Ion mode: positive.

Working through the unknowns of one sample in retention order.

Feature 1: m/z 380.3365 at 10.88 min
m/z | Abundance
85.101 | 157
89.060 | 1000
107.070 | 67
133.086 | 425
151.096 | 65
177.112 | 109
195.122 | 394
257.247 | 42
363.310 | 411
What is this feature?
[M+NH4]+ of C20H42O5; probably 3,6,9,12-Tetraoxatetracosan-1-ol, CCCCCCCCCCCCOCCOCCOCCOCCO or a near isomer. Likely class: Organooxygen compounds.
Possible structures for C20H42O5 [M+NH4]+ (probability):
  3,6,9,12-Tetraoxatetracosan-1-ol, CCCCCCCCCCCCOCCOCCOCCOCCO: 83%
  2-[2-[2-[2-(3-methylundecoxy)ethoxy]ethoxy]ethoxy]ethanol, CCCCCCCCC(C)CCOCCOCCOCCOCCO: 6%
  none of these: 11%
Peak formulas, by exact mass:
  363.310 = C20H43O5+
  195.122 = C8H19O5+
  151.096 = C6H15O4+
  107.070 = C4H11O3+
  85.101 = C6H13+

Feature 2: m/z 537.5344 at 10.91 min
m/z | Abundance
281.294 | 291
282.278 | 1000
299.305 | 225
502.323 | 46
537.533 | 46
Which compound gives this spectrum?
[M+H]+ of C34H68N2O2; probably N-[2-(hexadecanoylamino)ethyl]hexadecanamide, CCCCCCCCCCCCCCCC(=O)NCCNC(=O)CCCCCCCCCCCCCCC or a near isomer. Likely class: Fatty Acyls.
Possible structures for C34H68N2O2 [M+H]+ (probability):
  N-[2-(hexadecanoylamino)ethyl]hexadecanamide, CCCCCCCCCCCCCCCC(=O)NCCNC(=O)CCCCCCCCCCCCCCC: 71%
  2-hexyl-N-[2-(2-hexyldecanoylamino)ethyl]decanamide, CCCCCCCCC(CCCCCC)C(=O)NCCNC(=O)C(CCCCCC)CCCCCCCC: 4%
  none of these: 25%
Peak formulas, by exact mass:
  537.533 = C34H69N2O2+ precursor
  299.305 = C18H39N2O+
  282.278 = C18H36NO+
  281.294 = C18H37N2+

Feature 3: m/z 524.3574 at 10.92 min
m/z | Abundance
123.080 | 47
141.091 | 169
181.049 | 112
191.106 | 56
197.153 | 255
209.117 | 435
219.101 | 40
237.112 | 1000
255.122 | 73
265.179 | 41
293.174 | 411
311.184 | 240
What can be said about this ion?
C29H50NO7+; most likely C29H46O7 as [M+NH4]+. No structure assigned.
Peak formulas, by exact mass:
  311.184 = C17H27O5+
  293.174 = C17H25O4+
  265.179 = C16H25O3+
  255.122 = C13H19O5+
  237.112 = C13H17O4+
  219.101 = C13H15O3+
  209.117 = C12H17O3+
  197.153 = C12H21O2+
  191.106 = C12H15O2+
  181.049 = C9H9O4+
  141.091 = C8H13O2+
  123.080 = C8H11O+

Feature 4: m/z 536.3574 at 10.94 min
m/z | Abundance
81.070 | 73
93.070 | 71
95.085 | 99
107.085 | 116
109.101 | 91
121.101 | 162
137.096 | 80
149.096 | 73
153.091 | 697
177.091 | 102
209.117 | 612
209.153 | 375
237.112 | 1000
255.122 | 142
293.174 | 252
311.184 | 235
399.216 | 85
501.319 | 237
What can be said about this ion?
C30H50NO7+; most likely C30H46O7 as [M+NH4]+. No structure assigned.
Peak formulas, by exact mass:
  501.319 = C30H45O6+
  311.184 = C17H27O5+
  293.174 = C17H25O4+
  255.122 = C13H19O5+
  237.112 = C13H17O4+
  209.153 = C13H21O2+
  209.117 = C12H17O3+
  177.091 = C11H13O2+
  153.091 = C9H13O2+
  149.096 = C10H13O+
  137.096 = C9H13O+
  109.101 = C8H13+
  107.085 = C8H11+
  95.085 = C7H11+
  93.070 = C7H9+
  81.070 = C6H9+

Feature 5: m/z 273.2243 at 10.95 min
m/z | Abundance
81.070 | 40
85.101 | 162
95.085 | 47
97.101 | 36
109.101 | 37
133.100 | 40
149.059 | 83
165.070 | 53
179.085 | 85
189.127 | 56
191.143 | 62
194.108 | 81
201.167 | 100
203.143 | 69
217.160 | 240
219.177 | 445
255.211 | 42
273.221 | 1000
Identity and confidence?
By mass alone: 97.101 C7H13+, 85.101 C6H13+. No confident formula. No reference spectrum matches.

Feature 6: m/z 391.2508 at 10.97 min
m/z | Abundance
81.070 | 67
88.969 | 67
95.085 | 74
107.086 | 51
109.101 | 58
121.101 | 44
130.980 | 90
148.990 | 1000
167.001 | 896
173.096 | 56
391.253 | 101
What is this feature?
C20H39O5S+; most likely C20H38O5S as [M+H]+. No structure assigned.
Possible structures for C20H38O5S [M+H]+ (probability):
  CCCCC(CC)COC(=O)CS(=O)CC(=O)OCC(CC)CCCC (in silico): 13%
  bis(2-ethylhexyl) 2-hydroxysulfanylbutanedioate, CCCCC(CC)COC(=O)CC(SO)C(=O)OCC(CC)CCCC: 4%
  none of these: 83%
Peak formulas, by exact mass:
  391.253 = C20H39O5S+ precursor
  173.096 = C12H13O+
  167.001 = C4H7O5S+
  148.990 = C4H5O4S+
  130.980 = C4H3O3S+
  109.101 = C8H13+
  107.086 = C8H11+
  95.085 = C7H11+
  88.969 = C2HO2S+
  81.070 = C6H9+

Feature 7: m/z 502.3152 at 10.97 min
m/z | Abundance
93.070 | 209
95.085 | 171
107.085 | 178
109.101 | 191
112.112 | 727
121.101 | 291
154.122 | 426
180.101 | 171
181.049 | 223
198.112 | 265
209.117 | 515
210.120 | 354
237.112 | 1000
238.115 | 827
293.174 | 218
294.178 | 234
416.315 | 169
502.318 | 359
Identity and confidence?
Composition C29H44NO6+; not identified further. This scan alone may not settle the call.
Peak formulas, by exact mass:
  502.318 = C29H44NO6+ precursor
  416.315 = C26H42NO3+
  293.174 = C17H25O4+
  237.112 = C13H17O4+
  209.117 = C12H17O3+
  198.112 = C10H16NO3+
  181.049 = C9H9O4+
  180.101 = C10H14NO2+
  154.122 = C9H16NO+
  112.112 = C7H14N+
  109.101 = C8H13+
  107.085 = C8H11+
  95.085 = C7H11+
  93.070 = C7H9+

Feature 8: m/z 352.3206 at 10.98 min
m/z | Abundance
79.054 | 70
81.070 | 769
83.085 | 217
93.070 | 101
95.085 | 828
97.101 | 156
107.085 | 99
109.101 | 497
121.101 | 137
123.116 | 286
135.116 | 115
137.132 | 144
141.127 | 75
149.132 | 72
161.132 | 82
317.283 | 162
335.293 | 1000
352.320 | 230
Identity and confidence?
C22H42NO2+; most likely C22H38O2 as [M+NH4]+. No structure assigned.
Peak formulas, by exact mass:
  352.320 = C22H42NO2+ precursor
  335.293 = C22H39O2+
  317.283 = C22H37O+
  161.132 = C12H17+
  149.132 = C11H17+
  141.127 = C9H17O+
  137.132 = C10H17+
  135.116 = C10H15+
  123.116 = C9H15+
  109.101 = C8H13+
  107.085 = C8H11+
  97.101 = C7H13+
  95.085 = C7H11+
  93.070 = C7H9+
  83.085 = C6H11+
  81.070 = C6H9+
  79.054 = C6H7+

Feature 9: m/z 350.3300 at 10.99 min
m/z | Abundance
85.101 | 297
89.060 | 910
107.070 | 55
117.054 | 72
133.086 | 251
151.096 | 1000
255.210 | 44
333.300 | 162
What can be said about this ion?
By mass alone: 117.054 C5H9O3+, 107.070 C4H11O3+, 89.060 C4H9O2+, 85.101 C6H13+. Commonly read as 89.060 (polyethylene glycol unit), though other structures fit. No confident formula. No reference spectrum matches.

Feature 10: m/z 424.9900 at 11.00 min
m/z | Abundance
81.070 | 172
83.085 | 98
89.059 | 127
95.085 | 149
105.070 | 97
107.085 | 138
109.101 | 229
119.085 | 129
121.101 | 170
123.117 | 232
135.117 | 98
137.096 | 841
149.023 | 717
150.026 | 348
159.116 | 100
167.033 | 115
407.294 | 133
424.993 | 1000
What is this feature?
By mass alone: 159.116 C12H15+, 137.096 C9H13O+, 135.117 C10H15+, 123.117 C9H15+, 119.085 C9H11+, 109.101 C8H13+, 107.085 C8H11+, 105.070 C8H9+, 95.085 C7H11+, 89.059 C4H9O2+, 83.085 C6H11+, 81.070 C6H9+. Commonly read as 89.059 (polyethylene glycol unit), though other structures fit. No confident formula. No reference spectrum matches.

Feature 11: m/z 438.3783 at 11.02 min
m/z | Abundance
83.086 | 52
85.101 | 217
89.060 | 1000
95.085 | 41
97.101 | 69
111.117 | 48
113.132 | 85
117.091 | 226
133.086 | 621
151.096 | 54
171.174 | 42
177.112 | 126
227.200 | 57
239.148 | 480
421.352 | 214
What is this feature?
Tentatively 2-[2-[2-[2-(2-tridecoxyethoxy)ethoxy]ethoxy]ethoxy]ethanol, CCCCCCCCCCCCCOCCOCCOCCOCCOCCO or a related isomer (C23H48O6, [M+NH4]+). Likely class: Organooxygen compounds.
Possible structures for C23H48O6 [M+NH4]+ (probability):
  2-[2-[2-[2-(2-tridecoxyethoxy)ethoxy]ethoxy]ethoxy]ethanol, CCCCCCCCCCCCCOCCOCCOCCOCCOCCO: 44%
  none of these: 56%
Peak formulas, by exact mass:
  421.352 = C23H49O6+
  239.148 = C10H23O6+
  227.200 = C14H27O2+
  171.174 = C11H23O+
  151.096 = C6H15O4+
  117.091 = C6H13O2+
  113.132 = C8H17+
  111.117 = C8H15+
  97.101 = C7H13+
  95.085 = C7H11+
  85.101 = C6H13+
  83.086 = C6H11+

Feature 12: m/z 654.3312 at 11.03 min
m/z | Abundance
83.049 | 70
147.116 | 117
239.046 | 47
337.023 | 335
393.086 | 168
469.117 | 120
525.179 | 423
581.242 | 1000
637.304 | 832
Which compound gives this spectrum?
Tentatively CC(C)(C)c1ccc(OP2(=O)OCC3(CO2)COP(=O)(Oc2ccc(C(C)(C)C)cc2C(C)(C)C)OC3)c(C(C)(C)C)c1 (C33H50O8P2, [M+NH4]+). Likely class: Organic phosphoric acids and derivatives.
Possible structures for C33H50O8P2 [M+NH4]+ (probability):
  CC(C)(C)c1ccc(OP2(=O)OCC3(CO2)COP(=O)(Oc2ccc(C(C)(C)C)cc2C(C)(C)C)OC3)c(C(C)(C)C)c1: 66%
  none of these: 34%
Peak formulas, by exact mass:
  637.304 = C33H51O8P2+
  581.242 = C29H43O8P2+
  525.179 = C25H35O8P2+
  469.117 = C21H27O8P2+
  393.086 = C15H23O8P2+
  337.023 = C11H15O8P2+
  239.046 = C11H12O4P+
  147.116 = C11H15+
  83.049 = C5H7O+

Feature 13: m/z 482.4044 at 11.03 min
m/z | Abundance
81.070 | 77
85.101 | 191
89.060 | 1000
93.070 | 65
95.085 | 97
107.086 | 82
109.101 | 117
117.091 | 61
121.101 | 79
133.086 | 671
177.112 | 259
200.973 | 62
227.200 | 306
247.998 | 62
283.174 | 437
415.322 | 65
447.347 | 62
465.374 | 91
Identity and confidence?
C25H56NO7+; most likely C25H52O7 as [M+NH4]+. No structure assigned. Likely class: Organooxygen compounds.
Possible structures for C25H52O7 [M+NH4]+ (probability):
  CCCCCCCCCCCCCOCCOCCOCCOCCOCCOCCO: 30%
  CC(C)CCCCCCCCCCOCCOCCOCCOCCOCCOCCO: 9%
  none of these: 61%
Peak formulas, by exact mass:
  283.174 = C12H27O7+
  227.200 = C14H27O2+
  117.091 = C6H13O2+
  109.101 = C8H13+
  107.086 = C8H11+
  95.085 = C7H11+
  93.070 = C7H9+
  85.101 = C6H13+
  81.070 = C6H9+

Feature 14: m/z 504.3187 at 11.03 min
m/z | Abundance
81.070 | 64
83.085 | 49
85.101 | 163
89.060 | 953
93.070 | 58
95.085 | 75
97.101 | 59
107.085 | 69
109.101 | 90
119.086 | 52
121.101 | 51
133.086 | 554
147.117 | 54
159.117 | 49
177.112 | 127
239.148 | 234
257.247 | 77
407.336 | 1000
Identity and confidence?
[M+NH4]+ of C22H46O9S; probably C12-alkyl-5-ethoxy-sulfate, CCCCCCCCCCCCOCCOCCOCCOCCOCCOS(=O)(=O)O or a near isomer. Likely class: Organic sulfuric acids and derivatives.
Possible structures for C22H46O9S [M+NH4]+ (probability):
  C12-alkyl-5-ethoxy-sulfate, CCCCCCCCCCCCOCCOCCOCCOCCOCCOS(=O)(=O)O: 72%
  none of these: 28%
Peak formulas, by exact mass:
  407.336 = C22H47O6+
  257.247 = C16H33O2+
  239.148 = C10H23O6+
  177.112 = C8H17O4+
  159.117 = C12H15+
  147.117 = C11H15+
  119.086 = C9H11+
  109.101 = C8H13+
  107.085 = C8H11+
  97.101 = C7H13+
  95.085 = C7H11+
  93.070 = C7H9+
  89.060 = C4H9O2+
  85.101 = C6H13+
  83.085 = C6H11+
  81.070 = C6H9+

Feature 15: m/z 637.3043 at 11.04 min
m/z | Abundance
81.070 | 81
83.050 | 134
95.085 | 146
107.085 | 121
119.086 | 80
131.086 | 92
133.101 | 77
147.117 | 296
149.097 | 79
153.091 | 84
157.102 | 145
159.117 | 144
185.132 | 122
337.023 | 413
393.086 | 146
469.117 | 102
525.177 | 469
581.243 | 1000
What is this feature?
Tentatively CC(C)(C)c1ccc(OP2(=O)OCC3(CO2)COP(=O)(Oc2ccc(C(C)(C)C)cc2C(C)(C)C)OC3)c(C(C)(C)C)c1 (C33H50O8P2, [M+H]+).
Possible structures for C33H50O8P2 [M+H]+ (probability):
  CC(C)(C)c1ccc(OP2(=O)OCC3(CO2)COP(=O)(Oc2ccc(C(C)(C)C)cc2C(C)(C)C)OC3)c(C(C)(C)C)c1: 58%
  none of these: 42%
Peak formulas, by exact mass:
  581.243 = C29H43O8P2+
  525.177 = C25H35O8P2+
  469.117 = C21H27O8P2+
  393.086 = C15H23O8P2+
  337.023 = C11H15O8P2+
  185.132 = C14H17+
  159.117 = C12H15+
  157.102 = C12H13+
  153.091 = C9H13O2+
  147.117 = C11H15+
  131.086 = C10H11+
  119.086 = C9H11+
  107.085 = C8H11+
  95.085 = C7H11+
  83.050 = C5H7O+
  81.070 = C6H9+

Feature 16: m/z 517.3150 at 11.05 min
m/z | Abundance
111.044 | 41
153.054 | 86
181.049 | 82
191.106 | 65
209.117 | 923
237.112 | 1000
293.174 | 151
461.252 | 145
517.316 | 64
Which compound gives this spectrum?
C30H45O7+; most likely C30H44O7 as [M+H]+. No structure assigned.
Peak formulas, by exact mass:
  517.316 = C30H45O7+ precursor
  461.252 = C26H37O7+
  293.174 = C17H25O4+
  237.112 = C13H17O4+
  209.117 = C12H17O3+
  191.106 = C12H15O2+
  181.049 = C9H9O4+
  153.054 = C8H9O3+
  111.044 = C6H7O2+

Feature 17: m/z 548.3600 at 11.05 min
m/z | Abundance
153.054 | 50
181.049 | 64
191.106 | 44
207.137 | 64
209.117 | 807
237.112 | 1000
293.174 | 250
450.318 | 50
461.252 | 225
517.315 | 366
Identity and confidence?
Tentative formulas, best first: C31H50NO7+ 0.24. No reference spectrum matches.

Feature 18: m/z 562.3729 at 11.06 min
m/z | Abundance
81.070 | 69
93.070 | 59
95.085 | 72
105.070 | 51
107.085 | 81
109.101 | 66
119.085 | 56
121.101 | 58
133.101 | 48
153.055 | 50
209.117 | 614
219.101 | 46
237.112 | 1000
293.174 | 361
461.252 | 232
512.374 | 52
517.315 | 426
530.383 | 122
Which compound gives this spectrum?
Tentative composition C32H52NO7+. This scan alone may not settle the call.
Peak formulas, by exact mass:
  517.315 = C30H45O7+
  461.252 = C26H37O7+
  293.174 = C17H25O4+
  237.112 = C13H17O4+
  219.101 = C13H15O3+
  209.117 = C12H17O3+
  153.055 = C8H9O3+
  119.085 = C9H11+
  109.101 = C8H13+
  107.085 = C8H11+
  105.070 = C8H9+
  95.085 = C7H11+
  93.070 = C7H9+
  81.070 = C6H9+

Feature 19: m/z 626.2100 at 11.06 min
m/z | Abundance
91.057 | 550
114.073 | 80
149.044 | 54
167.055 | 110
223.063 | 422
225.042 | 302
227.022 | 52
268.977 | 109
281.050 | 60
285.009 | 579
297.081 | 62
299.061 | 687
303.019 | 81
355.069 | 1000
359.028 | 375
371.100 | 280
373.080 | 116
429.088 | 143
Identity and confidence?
Reads as siloxane background ion.

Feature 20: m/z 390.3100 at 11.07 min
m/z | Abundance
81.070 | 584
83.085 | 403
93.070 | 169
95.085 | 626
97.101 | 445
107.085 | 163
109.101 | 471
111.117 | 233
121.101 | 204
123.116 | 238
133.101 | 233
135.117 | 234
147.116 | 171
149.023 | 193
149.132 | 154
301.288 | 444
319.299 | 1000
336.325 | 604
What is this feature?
By mass alone: 149.132 C11H17+, 147.116 C11H15+, 135.117 C10H15+, 123.116 C9H15+, 111.117 C8H15+, 109.101 C8H13+, 107.085 C8H11+, 97.101 C7H13+, 95.085 C7H11+, 93.070 C7H9+, 83.085 C6H11+, 81.070 C6H9+. No confident formula. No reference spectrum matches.

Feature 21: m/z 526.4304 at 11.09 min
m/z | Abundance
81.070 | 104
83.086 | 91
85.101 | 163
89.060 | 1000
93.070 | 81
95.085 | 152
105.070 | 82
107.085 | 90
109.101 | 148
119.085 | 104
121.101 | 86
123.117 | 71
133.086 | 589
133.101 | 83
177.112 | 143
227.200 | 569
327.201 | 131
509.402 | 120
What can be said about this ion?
C27H60NO8+; most likely C27H56O8 as [M+NH4]+. No structure assigned. Likely class: Organooxygen compounds.
Possible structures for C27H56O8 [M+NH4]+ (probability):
  CCCCCCCCCCCCCOCCOCCOCCOCCOCCOCCOCCO: 45%
  CC(C)CCCCCCCCCCOCCOCCOCCOCCOCCOCCOCCO: 6%
  none of these: 49%
Peak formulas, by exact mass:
  509.402 = C27H57O8+
  327.201 = C14H31O8+
  227.200 = C14H27O2+
  123.117 = C9H15+
  119.085 = C9H11+
  109.101 = C8H13+
  107.085 = C8H11+
  105.070 = C8H9+
  95.085 = C7H11+
  93.070 = C7H9+
  85.101 = C6H13+
  83.086 = C6H11+
  81.070 = C6H9+

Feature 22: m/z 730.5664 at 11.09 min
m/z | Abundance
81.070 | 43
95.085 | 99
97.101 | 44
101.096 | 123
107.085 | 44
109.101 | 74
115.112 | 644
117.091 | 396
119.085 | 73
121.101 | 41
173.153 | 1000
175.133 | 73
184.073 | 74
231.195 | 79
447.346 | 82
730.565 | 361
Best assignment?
C37H80NO12+; most likely C37H76O12 as [M+NH4]+. No structure assigned. Likely class: Organooxygen compounds.
Possible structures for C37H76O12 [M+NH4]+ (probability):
  CCCCOCC(C)OCC(C)OCC(C)OCC(C)OCC(C)OCC(C)OCC(C)OCC(C)OCC(C)OCC(C)OCC(C)O: 38%
  CCCCOC(C)COC(C)COC(C)COC(C)COC(C)COC(C)COC(C)COC(C)COC(C)COC(C)COC(C)CO: 13%
  CCCCOCCCOCCCOCCCOCCCOCCCOCCCOCCCOCCCOCCCOCCCOCCCO: 3%
  none of these: 46%
Peak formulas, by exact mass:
  730.565 = C37H80NO12+ precursor
  231.195 = C13H27O3+
  175.133 = C9H19O3+
  173.153 = C10H21O2+
  119.085 = C9H11+
  117.091 = C6H13O2+
  115.112 = C7H15O+
  109.101 = C8H13+
  107.085 = C8H11+
  101.096 = C6H13O+
  97.101 = C7H13+
  95.085 = C7H11+
  81.070 = C6H9+

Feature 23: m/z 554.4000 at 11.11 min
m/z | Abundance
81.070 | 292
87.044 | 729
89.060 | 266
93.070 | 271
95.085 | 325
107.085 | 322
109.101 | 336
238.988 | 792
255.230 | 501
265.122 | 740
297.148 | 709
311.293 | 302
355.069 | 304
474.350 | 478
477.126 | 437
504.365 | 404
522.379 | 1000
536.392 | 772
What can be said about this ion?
By mass alone: 109.101 C8H13+, 107.085 C8H11+, 95.085 C7H11+, 93.070 C7H9+, 89.060 C4H9O2+, 87.044 C4H7O2+, 81.070 C6H9+. Commonly read as 89.060 (polyethylene glycol unit), though other structures fit. No confident formula. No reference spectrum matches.

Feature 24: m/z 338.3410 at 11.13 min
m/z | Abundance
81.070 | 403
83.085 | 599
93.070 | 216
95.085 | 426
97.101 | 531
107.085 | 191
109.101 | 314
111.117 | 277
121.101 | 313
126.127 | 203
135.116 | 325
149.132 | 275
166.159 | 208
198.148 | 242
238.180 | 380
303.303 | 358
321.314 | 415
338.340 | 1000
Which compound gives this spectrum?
C22H44NO+; most likely C22H43NO as [M+H]+. No structure assigned. Likely class: Fatty Acyls.
Peak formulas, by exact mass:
  338.340 = C22H44NO+ precursor
  321.314 = C22H41O+
  303.303 = C22H39+
  166.159 = C11H20N+
  149.132 = C11H17+
  135.116 = C10H15+
  126.127 = C8H16N+
  111.117 = C8H15+
  109.101 = C8H13+
  107.085 = C8H11+
  97.101 = C7H13+
  95.085 = C7H11+
  93.070 = C7H9+
  83.085 = C6H11+
  81.070 = C6H9+

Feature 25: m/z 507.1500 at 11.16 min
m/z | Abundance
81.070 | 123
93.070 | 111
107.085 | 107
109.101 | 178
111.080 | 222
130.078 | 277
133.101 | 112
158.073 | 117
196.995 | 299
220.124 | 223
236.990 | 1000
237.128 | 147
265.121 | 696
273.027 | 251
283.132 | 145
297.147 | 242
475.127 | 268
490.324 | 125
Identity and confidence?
Reads as calcium adduct ion (CaC15H35N2O12S+).
